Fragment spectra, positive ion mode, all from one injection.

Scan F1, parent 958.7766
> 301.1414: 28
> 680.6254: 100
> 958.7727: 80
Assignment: Tentative composition C56H105NNaO9+. Another ion of the same compound would help confirm this. (p = 0.69). RT = 562 s

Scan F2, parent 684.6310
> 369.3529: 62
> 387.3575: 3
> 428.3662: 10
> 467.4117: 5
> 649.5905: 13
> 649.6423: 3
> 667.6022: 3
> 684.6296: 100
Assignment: Ion C45H82NO3+, likely [M+NH4]+ of C45H78O3; structure open. (p = 0.88). RT = 600 s

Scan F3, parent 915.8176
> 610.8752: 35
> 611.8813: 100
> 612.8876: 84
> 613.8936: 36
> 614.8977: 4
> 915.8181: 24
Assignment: Composition C57H107N2O6+; not identified further. Another ion of the same compound would help confirm this. Some main peaks are unassigned, so the spectrum may be mixed. RT = 629 s

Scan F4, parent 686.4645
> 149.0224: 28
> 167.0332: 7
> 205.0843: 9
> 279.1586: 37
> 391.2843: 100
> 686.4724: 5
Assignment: Tentative composition C40H64NO8+. Another ion of the same compound would help confirm this. (p = 0.54). RT = 593 s

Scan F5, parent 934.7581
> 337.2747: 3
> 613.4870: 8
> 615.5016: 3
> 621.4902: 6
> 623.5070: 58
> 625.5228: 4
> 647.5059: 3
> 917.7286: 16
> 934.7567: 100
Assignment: Ion C59H100NO7+, likely [M+NH4]+ of C59H96O7; structure open. (p = 0.89). RT = 576 s

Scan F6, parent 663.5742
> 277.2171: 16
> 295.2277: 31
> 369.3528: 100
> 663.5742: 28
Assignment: Ion C45H75O3+, likely [M+H]+ of C45H74O3; structure open. Likely class: Steroids and steroid derivatives. (p = 1.00). RT = 568 s.
Structure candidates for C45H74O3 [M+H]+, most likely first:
CCCCCc1oc(CCCCCCC(=O)OC2CCC3(C)C(=CCC4C3CCC3(C)C(C(C)CCCC(C)C)CCC43)C2)c(C)c1C: 0.14
other: 0.86

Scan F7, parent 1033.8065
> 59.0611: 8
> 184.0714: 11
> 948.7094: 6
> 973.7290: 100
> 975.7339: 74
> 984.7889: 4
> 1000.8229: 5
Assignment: Tentative composition C67H105N2O6+. Another ion of the same compound would help confirm this. (p = 0.75). RT = 595 s

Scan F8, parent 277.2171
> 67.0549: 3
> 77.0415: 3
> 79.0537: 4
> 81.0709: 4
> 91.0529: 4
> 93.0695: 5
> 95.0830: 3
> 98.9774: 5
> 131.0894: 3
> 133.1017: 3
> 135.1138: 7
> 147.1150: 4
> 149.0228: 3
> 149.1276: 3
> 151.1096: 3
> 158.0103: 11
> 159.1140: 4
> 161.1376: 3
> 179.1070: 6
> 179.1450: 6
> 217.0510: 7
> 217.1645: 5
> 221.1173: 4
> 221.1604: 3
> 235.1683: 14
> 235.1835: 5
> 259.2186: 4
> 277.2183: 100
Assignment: Composition C18H29O2+; not identified further. RT = 570 s

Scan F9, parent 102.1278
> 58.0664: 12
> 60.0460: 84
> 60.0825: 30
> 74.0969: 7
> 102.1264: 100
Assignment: Ion C6H16N+, likely [M+H]+ of C6H15N; structure open. RT = 605 s

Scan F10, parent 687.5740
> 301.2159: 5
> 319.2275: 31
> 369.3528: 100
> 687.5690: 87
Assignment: A weak lead: CE 20:5;O, C47H74O3, [M+H]+. Another ion of the same compound would help confirm this. (p = 0.51). RT = 568 s

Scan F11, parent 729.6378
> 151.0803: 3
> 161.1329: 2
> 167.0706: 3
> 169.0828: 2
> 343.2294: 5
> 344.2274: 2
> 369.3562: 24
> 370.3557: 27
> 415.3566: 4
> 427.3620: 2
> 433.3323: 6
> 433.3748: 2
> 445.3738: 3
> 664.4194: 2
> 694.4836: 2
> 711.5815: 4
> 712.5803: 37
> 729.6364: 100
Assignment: Tentative composition C45H86NaO5+. Another ion of the same compound would help confirm this. RT = 571 s

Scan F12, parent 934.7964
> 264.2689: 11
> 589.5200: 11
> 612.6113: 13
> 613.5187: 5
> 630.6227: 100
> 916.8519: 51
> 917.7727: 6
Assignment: Tentative composition C60H104NO6+. (p = 0.89). RT = 619 s

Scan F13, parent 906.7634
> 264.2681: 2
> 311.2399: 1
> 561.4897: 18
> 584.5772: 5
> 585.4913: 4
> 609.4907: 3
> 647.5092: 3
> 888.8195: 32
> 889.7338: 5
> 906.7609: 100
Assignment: Composition C58H100NO6+; not identified further. (p = 0.99). RT = 601 s

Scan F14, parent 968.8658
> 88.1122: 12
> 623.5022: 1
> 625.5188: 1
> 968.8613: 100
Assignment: Tentative composition C62H114NO6+. A better scan would help confirm this. (p = 0.72). RT = 622 s

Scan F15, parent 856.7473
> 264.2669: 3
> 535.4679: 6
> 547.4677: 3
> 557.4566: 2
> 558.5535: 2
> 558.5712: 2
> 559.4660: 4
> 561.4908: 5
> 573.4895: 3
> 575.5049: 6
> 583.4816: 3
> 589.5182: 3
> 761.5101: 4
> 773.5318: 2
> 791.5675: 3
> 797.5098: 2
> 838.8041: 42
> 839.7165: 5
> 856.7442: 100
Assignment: Tentative composition C54H98NO6+. RT = 601 s

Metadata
Sample origin: Mus musculus
Study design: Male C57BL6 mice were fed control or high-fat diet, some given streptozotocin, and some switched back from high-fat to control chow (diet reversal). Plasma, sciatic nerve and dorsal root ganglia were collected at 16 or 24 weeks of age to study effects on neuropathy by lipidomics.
Treatment: high-fat diet
Time: 24 weeks of age
Strain: C57BL/6
Material: plasma
Data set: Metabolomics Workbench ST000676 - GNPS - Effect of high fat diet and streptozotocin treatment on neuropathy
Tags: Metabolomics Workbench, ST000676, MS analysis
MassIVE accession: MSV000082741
